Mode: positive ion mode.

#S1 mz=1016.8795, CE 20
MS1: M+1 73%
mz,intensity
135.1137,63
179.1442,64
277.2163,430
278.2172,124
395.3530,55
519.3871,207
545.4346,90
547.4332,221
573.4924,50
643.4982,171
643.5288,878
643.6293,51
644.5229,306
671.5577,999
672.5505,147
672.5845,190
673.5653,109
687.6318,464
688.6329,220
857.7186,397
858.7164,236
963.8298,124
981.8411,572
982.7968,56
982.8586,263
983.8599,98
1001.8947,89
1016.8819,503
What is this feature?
No confident formula. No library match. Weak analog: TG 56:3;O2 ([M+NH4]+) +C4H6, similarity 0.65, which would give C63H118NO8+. Observed at 7.7 min.

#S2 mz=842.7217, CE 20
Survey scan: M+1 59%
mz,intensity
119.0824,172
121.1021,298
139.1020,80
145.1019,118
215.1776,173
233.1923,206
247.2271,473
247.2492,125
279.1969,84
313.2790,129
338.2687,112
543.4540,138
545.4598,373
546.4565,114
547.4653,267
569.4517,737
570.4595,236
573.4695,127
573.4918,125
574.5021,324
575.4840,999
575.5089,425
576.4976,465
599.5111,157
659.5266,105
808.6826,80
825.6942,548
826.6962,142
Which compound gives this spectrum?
The ion is C53H96NO6+. This scan alone may not settle the call. Observed at 7.8 min.

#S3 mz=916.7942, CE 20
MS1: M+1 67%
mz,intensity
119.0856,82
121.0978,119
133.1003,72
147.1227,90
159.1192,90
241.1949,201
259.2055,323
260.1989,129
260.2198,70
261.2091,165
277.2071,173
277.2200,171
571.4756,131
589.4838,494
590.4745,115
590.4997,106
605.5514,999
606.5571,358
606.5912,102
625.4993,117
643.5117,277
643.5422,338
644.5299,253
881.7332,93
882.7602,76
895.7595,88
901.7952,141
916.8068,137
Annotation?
The ion is C57H106NO7+. Class: Glycerolipids. This scan alone may not settle the call. Observed at 7.8 min.
Peaks: 916.8068 C57H106NO7+ (precursor); 605.5514 C39H73O4+; 590.4997 C33H68NO7+; 590.4745 C36H64NO5+; 589.4838 C37H65O5+; 571.4756 C37H63O4+; 261.2091 C17H27NO+•; 259.2055 C18H27O+; 241.1949 C18H25+; 133.1003 C10H13+; 119.0856 C9H11+

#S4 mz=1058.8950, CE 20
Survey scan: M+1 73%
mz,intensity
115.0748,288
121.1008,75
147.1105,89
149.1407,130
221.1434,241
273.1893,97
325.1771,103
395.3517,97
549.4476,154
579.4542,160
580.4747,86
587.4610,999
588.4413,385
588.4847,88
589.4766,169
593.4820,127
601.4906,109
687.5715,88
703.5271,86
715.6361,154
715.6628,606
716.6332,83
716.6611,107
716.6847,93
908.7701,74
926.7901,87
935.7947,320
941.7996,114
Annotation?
Low-mass fragments fit 149.1407 C5H17N4O+, 121.1008 C9H13+. No confident formula. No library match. Observed at 8.0 min.

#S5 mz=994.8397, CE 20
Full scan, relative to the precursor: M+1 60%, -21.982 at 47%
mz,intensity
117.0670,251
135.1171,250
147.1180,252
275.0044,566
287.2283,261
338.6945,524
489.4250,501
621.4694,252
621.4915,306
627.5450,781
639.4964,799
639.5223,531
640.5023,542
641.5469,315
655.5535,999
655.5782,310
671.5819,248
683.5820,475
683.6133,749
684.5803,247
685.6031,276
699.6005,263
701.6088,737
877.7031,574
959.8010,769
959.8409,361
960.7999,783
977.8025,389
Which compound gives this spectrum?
The ion is C63H112NO7+. Class: Glycerolipids. This scan alone may not settle the call. Observed at 8.1 min.
Peaks: 960.7999 C62H106NO6+ (CH6O lost); 959.8010 C63H107O6+ (H2O + NH3 lost); 701.6088 C45H81O5+; 685.6031 C44H79NO4+•; 684.5803 C40H78NO7+; 683.5820 C41H79O7+; 671.5819 C40H79O7+; 641.5469 C42H73O4+; 640.5023 C41H68O5+•; 639.4964 C41H67O5+; 621.4915 C41H65O4+; 621.4694 C37H65O7+; 135.1171 C10H15+

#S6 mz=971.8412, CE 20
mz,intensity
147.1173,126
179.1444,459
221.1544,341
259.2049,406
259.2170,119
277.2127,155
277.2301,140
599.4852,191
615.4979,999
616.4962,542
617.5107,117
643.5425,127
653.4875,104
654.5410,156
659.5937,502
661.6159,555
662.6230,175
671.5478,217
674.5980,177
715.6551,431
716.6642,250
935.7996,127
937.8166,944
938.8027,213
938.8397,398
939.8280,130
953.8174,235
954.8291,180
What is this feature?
The ion is C61H112NO7+. Class: Glycerolipids. What was isolated is the M+1 isotope of that ion. Observed at 8.1 min.

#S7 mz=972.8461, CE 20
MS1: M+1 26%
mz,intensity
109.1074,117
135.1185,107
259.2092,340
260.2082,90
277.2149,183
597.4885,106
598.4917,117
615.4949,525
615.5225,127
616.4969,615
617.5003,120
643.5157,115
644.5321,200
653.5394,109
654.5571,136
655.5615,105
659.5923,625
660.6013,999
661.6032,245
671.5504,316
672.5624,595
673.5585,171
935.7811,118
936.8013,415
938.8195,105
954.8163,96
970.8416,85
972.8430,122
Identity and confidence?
Ion formula probably C61H112NO7+. Class: Glycerolipids. What was isolated is the M+2 isotope of that ion. Observed at 8.3 min.

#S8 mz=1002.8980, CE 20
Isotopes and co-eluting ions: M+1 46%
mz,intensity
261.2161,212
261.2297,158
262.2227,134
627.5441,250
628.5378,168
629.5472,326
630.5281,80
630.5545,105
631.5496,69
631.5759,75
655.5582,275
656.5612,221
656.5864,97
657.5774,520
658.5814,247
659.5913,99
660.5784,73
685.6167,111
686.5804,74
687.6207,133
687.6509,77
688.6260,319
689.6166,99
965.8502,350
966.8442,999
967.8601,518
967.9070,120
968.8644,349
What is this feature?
Ion formula probably C63H118NO7+. What was isolated is the M+2 isotope of that ion. Observed at 8.4 min.

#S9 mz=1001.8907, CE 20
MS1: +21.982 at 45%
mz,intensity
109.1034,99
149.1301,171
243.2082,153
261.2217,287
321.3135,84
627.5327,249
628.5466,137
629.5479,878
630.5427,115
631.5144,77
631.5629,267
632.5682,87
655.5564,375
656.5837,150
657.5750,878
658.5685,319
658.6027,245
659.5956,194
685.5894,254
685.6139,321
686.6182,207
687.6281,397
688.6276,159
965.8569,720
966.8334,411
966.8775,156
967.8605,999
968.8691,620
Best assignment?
Ion formula probably C63H118NO7+. What was isolated is the M+1 isotope of that ion. Observed at 8.4 min.

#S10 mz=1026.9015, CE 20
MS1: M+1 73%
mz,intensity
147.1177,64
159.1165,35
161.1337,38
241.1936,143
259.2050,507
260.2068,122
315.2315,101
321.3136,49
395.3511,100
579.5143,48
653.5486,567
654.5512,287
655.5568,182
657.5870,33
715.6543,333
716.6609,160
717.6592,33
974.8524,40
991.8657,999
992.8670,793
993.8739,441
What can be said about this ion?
Mass differences fit H2O + NH3 to 991.8657. Low-mass fragments fit 147.1177 C11H15+. No confident formula. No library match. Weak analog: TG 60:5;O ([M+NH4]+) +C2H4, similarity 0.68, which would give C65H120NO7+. Observed at 8.6 min.

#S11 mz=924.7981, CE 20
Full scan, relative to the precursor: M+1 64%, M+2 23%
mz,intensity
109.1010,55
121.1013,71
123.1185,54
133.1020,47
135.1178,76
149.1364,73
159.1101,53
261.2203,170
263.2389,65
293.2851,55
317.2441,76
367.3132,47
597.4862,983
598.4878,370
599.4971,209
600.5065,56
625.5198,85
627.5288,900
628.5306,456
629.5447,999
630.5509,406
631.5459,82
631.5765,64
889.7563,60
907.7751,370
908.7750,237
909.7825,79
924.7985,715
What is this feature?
The ion is C59H106NO6+. Observed at 8.7 min.

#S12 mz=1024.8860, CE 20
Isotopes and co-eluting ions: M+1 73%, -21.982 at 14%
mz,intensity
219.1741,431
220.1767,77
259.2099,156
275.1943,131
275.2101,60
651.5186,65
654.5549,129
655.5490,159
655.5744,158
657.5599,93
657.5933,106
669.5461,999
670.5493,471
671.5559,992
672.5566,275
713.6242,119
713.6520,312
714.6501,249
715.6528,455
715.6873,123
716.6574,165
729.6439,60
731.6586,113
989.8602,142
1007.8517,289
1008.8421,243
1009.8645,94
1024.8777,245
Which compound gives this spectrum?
No confident formula. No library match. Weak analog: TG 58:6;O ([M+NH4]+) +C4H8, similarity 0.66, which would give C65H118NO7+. Observed at 8.8 min.

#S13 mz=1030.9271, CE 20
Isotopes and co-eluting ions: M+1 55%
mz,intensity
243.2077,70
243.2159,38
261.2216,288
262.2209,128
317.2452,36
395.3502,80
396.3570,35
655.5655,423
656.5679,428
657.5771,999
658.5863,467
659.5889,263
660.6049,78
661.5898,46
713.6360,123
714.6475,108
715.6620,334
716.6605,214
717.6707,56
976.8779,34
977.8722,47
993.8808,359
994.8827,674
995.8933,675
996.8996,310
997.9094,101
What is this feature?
Ion formula probably C65H122NO7+. What was isolated is the M+2 isotope of that ion. Observed at 8.8 min.

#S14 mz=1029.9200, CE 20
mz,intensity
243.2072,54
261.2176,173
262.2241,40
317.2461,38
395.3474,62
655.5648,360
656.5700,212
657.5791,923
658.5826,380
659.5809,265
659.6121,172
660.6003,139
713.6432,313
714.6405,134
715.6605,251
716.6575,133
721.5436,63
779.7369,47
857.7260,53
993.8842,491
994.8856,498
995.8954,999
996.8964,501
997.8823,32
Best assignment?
Ion formula probably C65H122NO7+. What was isolated is the M+1 isotope of that ion. Observed at 8.8 min.

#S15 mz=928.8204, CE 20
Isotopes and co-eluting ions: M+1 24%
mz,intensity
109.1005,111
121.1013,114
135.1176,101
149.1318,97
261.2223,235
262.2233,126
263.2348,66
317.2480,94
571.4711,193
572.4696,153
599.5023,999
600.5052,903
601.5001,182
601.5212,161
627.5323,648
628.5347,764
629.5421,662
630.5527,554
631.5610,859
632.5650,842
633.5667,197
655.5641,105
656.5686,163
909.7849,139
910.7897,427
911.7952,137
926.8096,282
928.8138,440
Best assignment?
The ion is C59H108NO6+. What was isolated is the M+2 isotope of that ion. Observed at 9.0 min.

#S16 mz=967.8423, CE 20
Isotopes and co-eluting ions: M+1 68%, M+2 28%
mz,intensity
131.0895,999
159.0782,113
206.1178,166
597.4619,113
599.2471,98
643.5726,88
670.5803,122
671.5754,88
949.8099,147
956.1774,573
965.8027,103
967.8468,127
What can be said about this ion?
The ion is C61H111N2O6+. This ion alone may not settle the call. Some main peaks are unassigned, so the spectrum may be mixed. Observed at 9.0 min.

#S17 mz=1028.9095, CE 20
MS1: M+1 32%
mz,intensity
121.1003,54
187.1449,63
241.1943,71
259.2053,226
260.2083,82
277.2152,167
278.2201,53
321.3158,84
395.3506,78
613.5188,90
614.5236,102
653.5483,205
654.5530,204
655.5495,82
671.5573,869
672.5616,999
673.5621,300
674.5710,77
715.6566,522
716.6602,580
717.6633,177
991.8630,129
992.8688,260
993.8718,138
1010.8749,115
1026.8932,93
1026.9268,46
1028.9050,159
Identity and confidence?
Mass differences fit H2O + NH3 to 993.8718. Low-mass fragments fit 121.1003 C9H13+. No confident formula. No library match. Observed at 9.1 min.

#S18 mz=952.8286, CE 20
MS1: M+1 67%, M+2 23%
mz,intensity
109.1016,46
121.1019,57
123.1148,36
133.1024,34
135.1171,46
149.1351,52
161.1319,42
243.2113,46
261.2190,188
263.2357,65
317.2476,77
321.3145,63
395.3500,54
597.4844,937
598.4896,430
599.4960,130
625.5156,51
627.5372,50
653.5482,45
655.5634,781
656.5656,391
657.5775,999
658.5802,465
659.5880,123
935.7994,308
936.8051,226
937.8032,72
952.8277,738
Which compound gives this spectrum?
The ion is C61H110NO6+. Class: Glycerolipids. Observed at 9.1 min.
Peaks: 952.8277 C61H110NO6+ (precursor); 936.8051 C60H106NO6+ (CH4 lost); 659.5880 C42H77NO4+•; 655.5634 C43H75O4+; 653.5482 C43H73O4+; 627.5372 C41H71O4+; 625.5156 C41H69O4+; 597.4844 C39H65O4+; 395.3500 C25H47O3+; 321.3145 C22H41O+; 317.2476 C21H33O2+; 263.2357 C18H31O+; 243.2113 C18H27+; 161.1319 C12H17+; 135.1171 C10H15+; 121.1019 C9H13+; 109.1016 C8H13+

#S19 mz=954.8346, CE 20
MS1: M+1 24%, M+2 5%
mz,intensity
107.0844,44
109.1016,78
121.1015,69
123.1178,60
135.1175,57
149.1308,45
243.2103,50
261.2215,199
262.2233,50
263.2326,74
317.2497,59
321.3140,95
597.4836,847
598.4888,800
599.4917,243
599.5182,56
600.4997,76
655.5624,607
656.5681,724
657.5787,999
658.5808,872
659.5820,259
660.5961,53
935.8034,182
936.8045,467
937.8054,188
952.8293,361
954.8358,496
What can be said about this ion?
The ion is C61H110NO6+. Class: Glycerolipids. What was isolated is the M+2 isotope of that ion. Observed at 9.1 min.

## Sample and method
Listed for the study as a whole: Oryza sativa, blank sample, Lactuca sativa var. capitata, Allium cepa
Mass spectrometer: Waters Xevo G2 Q-Tof
Sample: tissue: seed; organism: Brassica napus
Study: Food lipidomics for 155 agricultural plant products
